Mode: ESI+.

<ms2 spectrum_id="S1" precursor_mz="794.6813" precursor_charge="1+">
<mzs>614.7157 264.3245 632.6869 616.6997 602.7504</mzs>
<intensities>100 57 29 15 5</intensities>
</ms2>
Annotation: Ion formula C48H92NO7+; adduct and structure open. This scan alone may not settle the call. Much of the strong signal is not assigned to this ion. Observed at 3707 s.

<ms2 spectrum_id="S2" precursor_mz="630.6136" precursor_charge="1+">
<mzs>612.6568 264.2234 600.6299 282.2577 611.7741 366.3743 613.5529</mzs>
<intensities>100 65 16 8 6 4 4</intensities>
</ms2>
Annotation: Ion formula C42H80NO2+; adduct and structure open. This scan alone may not settle the call. Much of the strong signal is not assigned to this ion. Observed at 3536 s.

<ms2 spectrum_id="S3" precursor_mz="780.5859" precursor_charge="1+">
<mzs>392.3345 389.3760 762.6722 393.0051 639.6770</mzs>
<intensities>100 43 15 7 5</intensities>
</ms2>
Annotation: Tentative composition C45H83NO7P+. Observed at 3519 s.

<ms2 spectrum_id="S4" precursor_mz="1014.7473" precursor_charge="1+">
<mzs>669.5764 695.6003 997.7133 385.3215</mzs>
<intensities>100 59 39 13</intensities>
<assignment>"C44H77O4+" "" "" ""</assignment>
</ms2>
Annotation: Tentative composition C67H100NO6+. Likely class: Glycerolipids. This scan alone may not settle the call. Confidence 0.90. Observed at 3951 s.

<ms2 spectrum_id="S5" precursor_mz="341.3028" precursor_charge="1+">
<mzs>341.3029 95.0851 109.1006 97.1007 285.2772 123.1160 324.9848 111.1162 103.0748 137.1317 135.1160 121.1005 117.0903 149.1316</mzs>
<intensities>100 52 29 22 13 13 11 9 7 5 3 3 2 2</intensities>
<assignment>"precursor" "C7H11+" "C8H13+" "C7H13+" "C18H37O2+ (C3H4O lost)" "C9H15+" "" "C8H15+" "C5H11O2+" "C10H17+" "C10H15+" "C9H13+" "C6H13O2+" "C11H17+"</assignment>
</ms2>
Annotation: Probably MG 18:0, C21H42O4, as [M+H-H2O]+. Confidence 0.81. Observed at 3549 s.

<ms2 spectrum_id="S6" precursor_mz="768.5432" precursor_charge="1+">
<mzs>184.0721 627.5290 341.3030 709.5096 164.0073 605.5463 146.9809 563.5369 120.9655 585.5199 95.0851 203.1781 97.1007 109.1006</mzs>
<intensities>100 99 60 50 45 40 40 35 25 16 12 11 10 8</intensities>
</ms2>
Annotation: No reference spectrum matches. No confident formula. Low-mass fragments fit 109.1006 C8H13+, 97.1007 C7H13+, 95.0851 C7H11+. Observed at 3580 s.

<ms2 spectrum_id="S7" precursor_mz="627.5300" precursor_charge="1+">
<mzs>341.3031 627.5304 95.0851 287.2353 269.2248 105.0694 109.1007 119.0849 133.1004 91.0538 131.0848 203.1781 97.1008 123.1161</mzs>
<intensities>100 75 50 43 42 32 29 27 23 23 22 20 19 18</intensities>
<assignment>"C21H41O3+" "precursor" "C7H11+" "C20H31O+" "C20H29+" "C8H9+" "C8H13+" "C9H11+" "C10H13+" "C7H7+" "C10H11+" "C15H23+" "C7H13+" "C9H15+"</assignment>
</ms2>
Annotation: Tentative composition C41H71O4+. Observed at 3540 s.

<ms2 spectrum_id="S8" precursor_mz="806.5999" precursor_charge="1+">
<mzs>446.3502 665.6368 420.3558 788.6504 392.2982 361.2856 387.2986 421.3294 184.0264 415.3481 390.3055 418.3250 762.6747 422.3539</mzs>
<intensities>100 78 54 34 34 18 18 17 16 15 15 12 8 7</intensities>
<assignment>"" "" "C27H48O3+•" "" "" "" "C22H44O3P+" "C26H45O4+" "" "" "" "" "" ""</assignment>
</ms2>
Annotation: Tentative composition C47H85NO7P+. This scan alone may not settle the call. Confidence 0.75. Observed at 3556 s.

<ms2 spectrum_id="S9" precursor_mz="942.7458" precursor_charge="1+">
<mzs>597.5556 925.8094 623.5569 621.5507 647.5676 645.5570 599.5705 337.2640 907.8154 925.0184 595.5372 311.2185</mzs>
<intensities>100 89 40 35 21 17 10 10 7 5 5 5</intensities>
<assignment>"C41H73O2+" "" "C39H75O5+" "" "" "C45H73O2+" "C41H75O2+" "" "" "" "" ""</assignment>
</ms2>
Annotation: Likely formula C61H96O6 ([M+NH4]+, ion C61H100NO6+). Likely class: Glycerolipids. This scan alone may not settle the call. Confidence 0.93. Observed at 4011 s.

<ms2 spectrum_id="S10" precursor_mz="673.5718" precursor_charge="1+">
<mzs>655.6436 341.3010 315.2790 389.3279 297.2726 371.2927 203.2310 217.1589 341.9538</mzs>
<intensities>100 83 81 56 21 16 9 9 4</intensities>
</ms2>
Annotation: Ion formula C43H77O5+; adduct and structure open. This scan alone may not settle the call. Much of the strong signal is not assigned to this ion. Observed at 3666 s.

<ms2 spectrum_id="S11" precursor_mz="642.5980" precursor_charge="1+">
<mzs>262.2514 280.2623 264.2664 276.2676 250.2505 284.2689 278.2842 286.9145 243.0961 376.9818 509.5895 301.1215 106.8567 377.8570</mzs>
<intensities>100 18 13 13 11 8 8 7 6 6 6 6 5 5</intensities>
<assignment>"C18H32N+" "C18H34NO+" "C18H34N+" "C19H34N+" "" "" "" "" "" "" "" "" "" ""</assignment>
</ms2>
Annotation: Tentative composition C39H80NO5+. This scan alone may not settle the call. Confidence 0.83. Observed at 3687 s.

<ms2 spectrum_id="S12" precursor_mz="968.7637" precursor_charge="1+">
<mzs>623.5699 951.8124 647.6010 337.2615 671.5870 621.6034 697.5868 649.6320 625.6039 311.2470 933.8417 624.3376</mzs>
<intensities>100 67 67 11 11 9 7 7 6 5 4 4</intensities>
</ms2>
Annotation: Tentative composition C63H102NO6+. Observed at 4039 s.

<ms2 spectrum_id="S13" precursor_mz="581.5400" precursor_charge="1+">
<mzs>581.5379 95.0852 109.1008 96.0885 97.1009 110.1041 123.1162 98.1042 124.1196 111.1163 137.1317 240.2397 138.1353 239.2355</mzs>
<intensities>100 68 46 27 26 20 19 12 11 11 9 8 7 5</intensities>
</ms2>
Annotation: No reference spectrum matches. No confident formula. Low-mass fragments fit 137.1317 C10H17+, 123.1162 C9H15+, 111.1163 C8H15+, 109.1008 C8H13+, 97.1009 C7H13+, 95.0852 C7H11+. Observed at 3697 s.

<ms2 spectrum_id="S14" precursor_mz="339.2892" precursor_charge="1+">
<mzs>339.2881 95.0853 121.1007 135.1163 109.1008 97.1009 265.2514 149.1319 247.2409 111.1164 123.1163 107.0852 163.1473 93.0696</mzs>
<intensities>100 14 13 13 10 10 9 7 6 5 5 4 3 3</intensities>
<assignment>"precursor" "C7H11+" "C9H13+" "C10H15+" "C8H13+" "C7H13+" "C18H33O+ (C3H6O2 lost)" "C11H17+" "C18H31+ (C3H8O3 lost)" "C8H15+" "C9H15+" "C8H11+" "C12H19+" "C7H9+"</assignment>
</ms2>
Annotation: Likely formula C21H40O4 ([M+H-H2O]+, ion C21H39O3+). Confidence 0.84. Observed at 3522 s.

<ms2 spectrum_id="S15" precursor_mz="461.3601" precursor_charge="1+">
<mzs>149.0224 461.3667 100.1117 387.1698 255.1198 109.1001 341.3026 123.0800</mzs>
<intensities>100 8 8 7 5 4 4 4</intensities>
<assignment>"C8H5O3+" "" "" "" "" "C8H13+" "C21H41O3+" "C8H11O+"</assignment>
</ms2>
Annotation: Likely formula C29H48O4 ([M+H]+, ion C29H49O4+). Likely class: Benzene and substituted derivatives. Confidence 0.90. Observed at 3668 s.
Ranked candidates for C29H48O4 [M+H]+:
1-O-decyl 2-O-undecyl benzene-1,2-dicarboxylate, CCCCCCCCCCCOC(=O)c1ccccc1C(=O)OCCCCCCCCCC, p=0.16
2-henicosoxycarbonylbenzoic acid, CCCCCCCCCCCCCCCCCCCCCOC(=O)c1ccccc1C(=O)O, p=0.10
2-O-heptan-2-yl 1-O-tetradecyl benzene-1,2-dicarboxylate, CCCCCCCCCCCCCCOC(=O)c1ccccc1C(=O)OC(C)CCCCC, p=0.03
other, p=0.71

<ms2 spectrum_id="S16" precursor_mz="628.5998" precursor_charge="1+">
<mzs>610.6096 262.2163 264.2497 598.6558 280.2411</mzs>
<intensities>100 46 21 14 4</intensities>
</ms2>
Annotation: Ion formula C42H78NO2+; adduct and structure open. This scan alone may not settle the call. Much of the strong signal is not assigned to this ion. Observed at 3602 s.

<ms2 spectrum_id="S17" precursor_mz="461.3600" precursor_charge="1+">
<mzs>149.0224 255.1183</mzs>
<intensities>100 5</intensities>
<assignment>"C8H5O3+" ""</assignment>
</ms2>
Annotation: Likely formula C29H48O4 ([M+H]+, ion C29H49O4+). Likely class: Benzene and substituted derivatives. Confidence 0.89. Observed at 3744 s.
Ranked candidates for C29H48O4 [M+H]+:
1-O-decyl 2-O-undecyl benzene-1,2-dicarboxylate, CCCCCCCCCCCOC(=O)c1ccccc1C(=O)OCCCCCCCCCC, p=0.16
2-henicosoxycarbonylbenzoic acid, CCCCCCCCCCCCCCCCCCCCCOC(=O)c1ccccc1C(=O)O, p=0.10
2-O-heptan-2-yl 1-O-tetradecyl benzene-1,2-dicarboxylate, CCCCCCCCCCCCCCOC(=O)c1ccccc1C(=O)OC(C)CCCCC, p=0.03
other, p=0.71

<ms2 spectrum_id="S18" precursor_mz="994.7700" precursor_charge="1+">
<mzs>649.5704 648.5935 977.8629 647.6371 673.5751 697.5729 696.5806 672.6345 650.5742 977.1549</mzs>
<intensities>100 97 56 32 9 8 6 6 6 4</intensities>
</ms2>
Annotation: Tentative composition C65H102NO6+. The selected precursor is its M+2 isotope peak. Observed at 4022 s.

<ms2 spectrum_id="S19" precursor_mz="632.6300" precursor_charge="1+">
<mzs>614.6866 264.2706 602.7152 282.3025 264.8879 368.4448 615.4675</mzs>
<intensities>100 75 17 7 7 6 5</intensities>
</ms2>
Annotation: Tentative composition C42H82NO2+. This scan alone may not settle the call. Much of the strong signal is not assigned to this ion. Observed at 3854 s.

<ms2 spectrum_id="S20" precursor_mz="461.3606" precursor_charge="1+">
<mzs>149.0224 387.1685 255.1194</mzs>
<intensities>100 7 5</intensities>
<assignment>"C8H5O3+" "" ""</assignment>
</ms2>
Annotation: Likely formula C29H48O4 ([M+H]+, ion C29H49O4+). Likely class: Benzene and substituted derivatives. Confidence 0.90. Observed at 3605 s.
Ranked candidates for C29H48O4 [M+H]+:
1-O-decyl 2-O-undecyl benzene-1,2-dicarboxylate, CCCCCCCCCCCOC(=O)c1ccccc1C(=O)OCCCCCCCCCC, p=0.16
2-henicosoxycarbonylbenzoic acid, CCCCCCCCCCCCCCCCCCCCCOC(=O)c1ccccc1C(=O)O, p=0.10
2-O-heptan-2-yl 1-O-tetradecyl benzene-1,2-dicarboxylate, CCCCCCCCCCCCCCOC(=O)c1ccccc1C(=O)OC(C)CCCCC, p=0.03
other, p=0.71

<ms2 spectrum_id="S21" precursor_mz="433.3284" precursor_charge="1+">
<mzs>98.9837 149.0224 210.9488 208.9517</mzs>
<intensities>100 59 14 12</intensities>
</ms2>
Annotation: Tentative composition C27H45O4+. Much of the strong signal is not assigned to this ion. Observed at 4013 s.

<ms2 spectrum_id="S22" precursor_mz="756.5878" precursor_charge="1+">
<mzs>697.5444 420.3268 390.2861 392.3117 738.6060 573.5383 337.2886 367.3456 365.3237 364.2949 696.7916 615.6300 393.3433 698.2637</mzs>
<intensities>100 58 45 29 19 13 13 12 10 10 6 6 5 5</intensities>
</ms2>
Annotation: Tentative composition C43H83NO7P+. This scan alone may not settle the call. Observed at 3614 s.

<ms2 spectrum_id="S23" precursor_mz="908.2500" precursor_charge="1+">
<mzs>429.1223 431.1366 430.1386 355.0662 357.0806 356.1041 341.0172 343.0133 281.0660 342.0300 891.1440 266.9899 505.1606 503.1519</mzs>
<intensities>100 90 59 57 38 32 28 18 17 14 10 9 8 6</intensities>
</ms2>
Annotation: Likely siloxane background ion. This scan alone may not settle the call. Confidence 0.93. Observed at 3913 s.

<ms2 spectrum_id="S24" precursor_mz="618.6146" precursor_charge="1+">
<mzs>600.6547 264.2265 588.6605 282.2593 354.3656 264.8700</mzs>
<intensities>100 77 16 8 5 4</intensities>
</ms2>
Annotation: Ion formula C41H80NO2+; adduct and structure open. This scan alone may not settle the call. Much of the strong signal is not assigned to this ion. Observed at 3796 s.

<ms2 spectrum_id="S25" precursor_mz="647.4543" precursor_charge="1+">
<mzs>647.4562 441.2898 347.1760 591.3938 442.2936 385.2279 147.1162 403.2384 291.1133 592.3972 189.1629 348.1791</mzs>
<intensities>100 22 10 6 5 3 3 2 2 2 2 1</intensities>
<assignment>"precursor" "" "C20H28O3P+" "C38H56O3P+ (C4H8 lost)" "" "" "C11H15+" "C24H36O3P+" "C16H20O3P+" "" "C14H21+" ""</assignment>
</ms2>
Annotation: Tentatively Irgafos 168, CC(C)(C)c1ccc(OP(Oc2ccc(C(C)(C)C)cc2C(C)(C)C)Oc2ccc(C(C)(C)C)cc2C(C)(C)C)c(C(C)(C)C)c1 or a related isomer (C42H63O3P, [M+H]+). Likely class: Benzene and substituted derivatives. Confidence 0.50. Observed at 3810 s.
Ranked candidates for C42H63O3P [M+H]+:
Irgafos 168, CC(C)(C)c1ccc(OP(Oc2ccc(C(C)(C)C)cc2C(C)(C)C)Oc2ccc(C(C)(C)C)cc2C(C)(C)C)c(C(C)(C)C)c1, p=0.38
tris(3,5-ditert-butylphenyl) phosphite, CC(C)(C)c1cc(OP(Oc2cc(C(C)(C)C)cc(C(C)(C)C)c2)Oc2cc(C(C)(C)C)cc(C(C)(C)C)c2)cc(C(C)(C)C)c1, p=0.03
other, p=0.59

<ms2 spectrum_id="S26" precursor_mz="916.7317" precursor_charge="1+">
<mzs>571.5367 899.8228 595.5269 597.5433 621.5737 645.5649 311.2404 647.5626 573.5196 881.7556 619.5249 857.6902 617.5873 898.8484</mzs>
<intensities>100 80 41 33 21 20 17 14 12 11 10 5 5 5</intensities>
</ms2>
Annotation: Tentative composition C59H98NO6+. Observed at 4008 s.

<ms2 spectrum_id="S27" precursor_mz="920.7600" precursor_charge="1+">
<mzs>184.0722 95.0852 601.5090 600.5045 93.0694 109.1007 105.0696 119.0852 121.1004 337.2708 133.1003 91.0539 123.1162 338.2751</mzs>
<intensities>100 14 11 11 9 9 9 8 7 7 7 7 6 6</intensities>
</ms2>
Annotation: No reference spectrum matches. No confident formula. Low-mass fragments fit 133.1003 C10H13+, 123.1162 C9H15+, 121.1004 C9H13+, 119.0852 C9H11+, 109.1007 C8H13+, 105.0696 C8H9+, 95.0852 C7H11+, 93.0694 C7H9+, 91.0539 C7H7+. Observed at 4042 s.

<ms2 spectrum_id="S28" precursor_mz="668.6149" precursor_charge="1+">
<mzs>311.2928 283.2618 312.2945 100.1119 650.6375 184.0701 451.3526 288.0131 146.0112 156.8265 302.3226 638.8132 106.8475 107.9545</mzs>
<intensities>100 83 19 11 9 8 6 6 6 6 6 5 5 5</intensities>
<assignment>"C20H39O2+" "C18H35O2+" "" "C6H14N+" "" "" "" "" "" "" "" "" "" ""</assignment>
</ms2>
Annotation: Tentative composition C41H82NO5+. This scan alone may not settle the call. Confidence 0.78. Observed at 3699 s.

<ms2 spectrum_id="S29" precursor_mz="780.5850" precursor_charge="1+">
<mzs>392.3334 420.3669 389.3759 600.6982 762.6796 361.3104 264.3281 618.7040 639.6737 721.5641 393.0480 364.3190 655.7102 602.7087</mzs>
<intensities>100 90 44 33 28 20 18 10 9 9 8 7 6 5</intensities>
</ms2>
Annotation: Tentative composition C45H83NO7P+. Observed at 3648 s.

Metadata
Species: Mus musculus
MS platform: LTQ Orbitrap Velos
Study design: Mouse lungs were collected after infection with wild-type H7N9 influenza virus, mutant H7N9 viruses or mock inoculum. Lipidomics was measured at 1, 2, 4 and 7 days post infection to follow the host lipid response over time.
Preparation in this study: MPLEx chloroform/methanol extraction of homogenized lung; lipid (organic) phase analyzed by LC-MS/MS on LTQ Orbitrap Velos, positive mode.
Time: 7 days
Material: lung
Method: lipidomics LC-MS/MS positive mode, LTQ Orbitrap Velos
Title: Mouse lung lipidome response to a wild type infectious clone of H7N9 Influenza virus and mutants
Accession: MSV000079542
